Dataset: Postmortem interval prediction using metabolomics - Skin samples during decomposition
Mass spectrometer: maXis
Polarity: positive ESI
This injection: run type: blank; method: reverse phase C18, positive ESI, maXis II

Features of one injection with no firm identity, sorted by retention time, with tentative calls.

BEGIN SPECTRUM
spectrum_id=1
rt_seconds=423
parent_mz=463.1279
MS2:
(223.0613, 1000)
(299.0656, 657)
(297.0796, 623)
(225.0368, 393)
(298.0798, 384)
(167.0552, 377)
(356.0750, 321)
(372.1043, 318)
(371.0898, 311)
(224.0713, 296)
(252.1257, 261)
(353.9733, 239)
(285.0074, 236)
(254.9666, 226)
(222.8710, 214)
(284.0143, 164)
(368.3225, 164)
(225.0634, 160) (C11H8F3N2+)
(227.0410, 160)
(320.8896, 160)
(124.0907, 157)
(372.9903, 151)
END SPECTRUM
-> Best ion formula, uncertain: C23H22F3N2O3S+. The call may need more than this one scan.

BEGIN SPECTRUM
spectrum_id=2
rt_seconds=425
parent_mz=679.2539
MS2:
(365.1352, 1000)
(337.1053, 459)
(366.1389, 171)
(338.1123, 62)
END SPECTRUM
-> Candidate ion formulas, none certain: C33H43O15+ 0.29.

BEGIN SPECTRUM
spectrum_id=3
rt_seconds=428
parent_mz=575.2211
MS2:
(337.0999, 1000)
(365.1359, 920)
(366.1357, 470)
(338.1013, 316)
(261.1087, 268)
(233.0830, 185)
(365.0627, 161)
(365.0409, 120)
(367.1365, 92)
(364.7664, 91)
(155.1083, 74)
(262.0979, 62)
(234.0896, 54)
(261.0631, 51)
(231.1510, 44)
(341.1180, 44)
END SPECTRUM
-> Likely formula C31H36O9 ([M+Na]+, ion C31H36NaO9+).

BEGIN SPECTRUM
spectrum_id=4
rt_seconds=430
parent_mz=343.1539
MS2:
(163.0738, 1000) (C10H11O2+)
(105.0356, 224)
(164.0759, 158)
(163.0361, 73)
(165.0802, 46)
END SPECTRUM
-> Tentatively Di(propylene glycol) dibenzoate, CC(COCC(C)OC(=O)c1ccccc1)OC(=O)c1ccccc1 (C20H22O5, [M+H]+). This scan alone may not settle the call.
Possible structures for C20H22O5 [M+H]+ (probability): Di(propylene glycol) dibenzoate, CC(COCC(C)OC(=O)c1ccccc1)OC(=O)c1ccccc1: 0.50; 2-(2-benzoyloxypropoxy)propyl benzoate, CC(COC(=O)c1ccccc1)OCC(C)OC(=O)c1ccccc1: 0.04; not listed: 0.46

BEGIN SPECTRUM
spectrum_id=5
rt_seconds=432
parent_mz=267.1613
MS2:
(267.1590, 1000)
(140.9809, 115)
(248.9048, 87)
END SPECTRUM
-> Best ion formula, uncertain: C15H23O4+. This scan alone may not settle the call.

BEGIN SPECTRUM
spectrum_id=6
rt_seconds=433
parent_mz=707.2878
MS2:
(365.1367, 1000)
(366.1429, 252)
(337.1045, 188)
(365.0631, 116)
(184.0744, 113)
(243.0894, 70)
(233.0815, 47) (C13H13O4+)
(395.0610, 46)
(367.1287, 44) (C23H20NaO3+)
(413.2589, 42)
END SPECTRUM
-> [2M+Na]+ of C20H22O5; a weak lead is Di(propylene glycol) dibenzoate, CC(COCC(C)OC(=O)c1ccccc1)OC(=O)c1ccccc1 or something close to it. Another ion of the same compound would help confirm this.

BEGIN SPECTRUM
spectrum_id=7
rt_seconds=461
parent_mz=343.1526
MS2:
(163.0749, 1000) (C10H11O2+)
(105.0348, 219) (C7H5O+)
(164.0809, 133)
(341.2745, 56)
(341.2361, 42)
(113.0911, 41)
END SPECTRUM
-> Tentatively Di(propylene glycol) dibenzoate, CC(COCC(C)OC(=O)c1ccccc1)OC(=O)c1ccccc1 (C20H22O5, [M+H]+). This scan alone may not settle the call.
Possible structures for C20H22O5 [M+H]+ (probability): Di(propylene glycol) dibenzoate, CC(COCC(C)OC(=O)c1ccccc1)OC(=O)c1ccccc1: 0.59; 2-(2-benzoyloxypropoxy)propyl benzoate, CC(COC(=O)c1ccccc1)OCC(C)OC(=O)c1ccccc1: 0.07; 3-(3-benzoyloxypropoxy)propyl benzoate, O=C(OCCCOCCCOC(=O)c1ccccc1)c1ccccc1: 0.07; not listed: 0.27

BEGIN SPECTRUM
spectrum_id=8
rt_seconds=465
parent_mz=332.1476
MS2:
(149.0605, 1000) (C9H9O2+)
(151.0970, 139) (C6H15O4+)
(150.0615, 133)
(89.0537, 131)
(178.0568, 51)
(179.8982, 48)
(195.9393, 48)
END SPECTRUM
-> Best ion formula, uncertain: C18H22NO5+.

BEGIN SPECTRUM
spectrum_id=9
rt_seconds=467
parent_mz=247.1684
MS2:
(124.0881, 1000) (C6H10N3+)
(112.2226, 83)
(221.6183, 83)
END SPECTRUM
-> Best ion formula, uncertain: C12H19N6+. This scan alone may not settle the call.

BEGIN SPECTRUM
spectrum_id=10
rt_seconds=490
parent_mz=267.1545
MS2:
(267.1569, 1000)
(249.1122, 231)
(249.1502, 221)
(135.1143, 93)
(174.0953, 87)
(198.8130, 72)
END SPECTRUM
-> Best ion formula, uncertain: C13H24NaO4+. This scan alone may not settle the call.

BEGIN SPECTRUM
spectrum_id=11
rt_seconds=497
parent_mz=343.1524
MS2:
(163.0748, 1000) (C10H11O2+ from *CC(C)OC(=O)c1ccccc1)
(164.0780, 262)
(105.0312, 219)
(163.0122, 74)
(261.1086, 67)
(106.0379, 61)
(162.9949, 60)
(314.2173, 54)
(341.2626, 54)
END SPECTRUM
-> Likely Di(propylene glycol) dibenzoate, CC(COCC(C)OC(=O)c1ccccc1)OC(=O)c1ccccc1 (C20H22O5, [M+H]+). This scan alone may not settle the call.
Possible structures for C20H22O5 [M+H]+ (probability): Di(propylene glycol) dibenzoate, CC(COCC(C)OC(=O)c1ccccc1)OC(=O)c1ccccc1: 0.71; 2-(2-benzoyloxypropoxy)propyl benzoate, CC(COC(=O)c1ccccc1)OCC(C)OC(=O)c1ccccc1: 0.04; not listed: 0.25

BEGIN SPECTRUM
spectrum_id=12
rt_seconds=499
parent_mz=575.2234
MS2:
(365.1340, 1000) (C20H22NaO5+)
(337.1043, 895)
(261.0995, 417) (C11H17O7+)
(366.1428, 253)
(337.0025, 113)
(87.0460, 97)
(338.0825, 97)
(323.2908, 83)
(259.1335, 71)
(145.1077, 68)
(321.2875, 64)
(332.1671, 64)
(337.0465, 64)
(231.0919, 59)
(319.2498, 59)
(233.0735, 56)
(273.1791, 54)
(338.1175, 46)
(549.0126, 43)
END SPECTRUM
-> Likely formula C31H36O9 ([M+Na]+, ion C31H36NaO9+). This scan alone may not settle the call.

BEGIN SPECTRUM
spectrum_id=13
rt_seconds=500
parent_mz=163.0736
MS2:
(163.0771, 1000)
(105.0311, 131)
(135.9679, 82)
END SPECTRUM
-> The ion is C10H11O2+. This scan alone may not settle the call.

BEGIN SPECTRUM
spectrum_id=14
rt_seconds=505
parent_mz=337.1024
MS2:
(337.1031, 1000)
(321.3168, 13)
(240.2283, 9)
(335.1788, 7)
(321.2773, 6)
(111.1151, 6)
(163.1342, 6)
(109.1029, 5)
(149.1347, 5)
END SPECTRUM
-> Best ion formula, uncertain: C18H18NaO5+. Another ion of the same compound would help confirm this.

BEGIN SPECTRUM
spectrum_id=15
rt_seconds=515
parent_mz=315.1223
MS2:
(149.0590, 1000) (C9H9O2+ from *CCOC(=O)c1ccccc1)
(149.0326, 375)
(105.0325, 252) (C7H5O+ benzoyl)
(150.0567, 173)
(247.0617, 146) (C13H11O5+)
(106.0394, 133)
(288.8942, 133)
(148.9316, 128)
(268.1845, 92)
(299.0565, 81)
(157.1700, 40)
END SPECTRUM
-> Likely Diethylene glycol dibenzoate, O=C(OCCOCCOC(=O)c1ccccc1)c1ccccc1 (C18H18O5, [M+H]+). This scan alone may not settle the call.
Possible structures for C18H18O5 [M+H]+ (probability): Diethylene glycol dibenzoate, O=C(OCCOCCOC(=O)c1ccccc1)c1ccccc1: 0.72; not listed: 0.28

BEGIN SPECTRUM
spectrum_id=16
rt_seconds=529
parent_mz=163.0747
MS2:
(105.0342, 1000) (C7H5O+)
(105.0149, 168)
(108.9462, 76)
END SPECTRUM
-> Likely formula C10H10O2 ([M+H]+, ion C10H11O2+).
Possible structures for C10H10O2 [M+H]+ (probability): Allyl benzoate, C=CCOC(=O)c1ccccc1: 0.34; Benzoylacetone, CC(=O)CC(=O)c1ccccc1: 0.09; 1-(7-methoxycyclohepta-1,3,4,6-tetraen-1-yl)ethanone, COC1=CC=C=CC=C1C(C)=O: 0.05; not listed: 0.52

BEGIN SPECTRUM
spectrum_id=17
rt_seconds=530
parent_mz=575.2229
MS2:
(365.1380, 1000)
(337.1058, 734)
(338.1102, 324)
(261.1001, 319)
(366.1385, 292)
(297.2816, 267)
(233.0811, 164)
(233.1443, 125)
(309.2899, 110)
(321.2777, 107)
(447.2301, 99)
(295.2244, 96)
(243.2051, 94)
(298.2858, 94)
(506.3179, 84)
(367.1400, 83)
(366.0983, 79)
(366.3330, 76)
(357.1799, 71) (C23H26NaO2+)
(117.0922, 66) (C6H13O2+)
(221.1909, 66) (C15H25O+)
(365.0748, 66)
END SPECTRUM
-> Likely formula C31H36O9 ([M+Na]+, ion C31H36NaO9+). This scan alone may not settle the call.

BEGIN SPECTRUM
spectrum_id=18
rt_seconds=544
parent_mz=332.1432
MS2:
(149.0602, 1000) (C9H9O2+)
(265.1509, 150)
(151.1032, 88)
(330.2192, 76)
(296.1870, 74)
(90.9724, 43)
END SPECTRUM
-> Best ion formula, uncertain: C16H23NNaO5+. Another ion of the same compound would help confirm this.

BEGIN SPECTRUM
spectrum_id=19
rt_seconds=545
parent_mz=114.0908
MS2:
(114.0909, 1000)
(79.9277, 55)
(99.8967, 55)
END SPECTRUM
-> Best ion formula, uncertain: C6H12NO+. This scan alone may not settle the call.

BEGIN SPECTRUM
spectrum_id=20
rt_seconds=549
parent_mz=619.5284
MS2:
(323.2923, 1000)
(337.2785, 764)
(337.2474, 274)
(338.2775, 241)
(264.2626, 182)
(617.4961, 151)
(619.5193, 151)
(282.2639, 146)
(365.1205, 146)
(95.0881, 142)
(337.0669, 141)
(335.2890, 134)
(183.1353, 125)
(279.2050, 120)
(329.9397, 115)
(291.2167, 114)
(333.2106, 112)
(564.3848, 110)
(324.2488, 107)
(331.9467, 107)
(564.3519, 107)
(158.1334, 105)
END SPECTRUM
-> Best ion formula, uncertain: C39H71O5+.

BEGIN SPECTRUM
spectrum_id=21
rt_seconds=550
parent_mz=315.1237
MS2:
(149.0603, 1000) (C9H9O2+ from *CCOC(=O)c1ccccc1)
(150.0592, 199)
(105.0057, 109)
(237.1667, 85)
(105.0350, 69) (C7H5O+ benzoyl)
(209.1093, 64)
(149.0322, 47)
END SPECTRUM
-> Likely Diethylene glycol dibenzoate, O=C(OCCOCCOC(=O)c1ccccc1)c1ccccc1 (C18H18O5, [M+H]+).
Possible structures for C18H18O5 [M+H]+ (probability): Diethylene glycol dibenzoate, O=C(OCCOCCOC(=O)c1ccccc1)c1ccccc1: 0.87; not listed: 0.13

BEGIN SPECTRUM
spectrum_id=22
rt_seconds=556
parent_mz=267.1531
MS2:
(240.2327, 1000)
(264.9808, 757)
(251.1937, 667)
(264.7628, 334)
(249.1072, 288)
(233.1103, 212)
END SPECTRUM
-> Best ion formula, uncertain: C13H24NaO4+. This scan alone may not settle the call.
